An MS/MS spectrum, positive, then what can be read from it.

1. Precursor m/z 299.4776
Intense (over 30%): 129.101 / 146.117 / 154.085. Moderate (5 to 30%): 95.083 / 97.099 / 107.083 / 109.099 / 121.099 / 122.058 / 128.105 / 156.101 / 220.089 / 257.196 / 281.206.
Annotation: Fragments with one fitting formula: 97.099 C7H13+. No confident formula. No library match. Elutes at 393 s.

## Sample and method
Organism or sample type: Xenorhabdus
MS platform: impact
Preparation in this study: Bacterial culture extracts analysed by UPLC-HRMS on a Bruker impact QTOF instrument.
Study design: UPLC-HRMS screen of 30 entomopathogenic bacterial strains of the genera Xenorhabdus and Photorhabdus. Culture extracts of each strain were measured alongside blanks and medium controls to compare their metabolite profiles.
Study: Xenorhabdus Photorhabdus GoetheUni
Keywords: Xenorhabdus, Photorhabus
MassIVE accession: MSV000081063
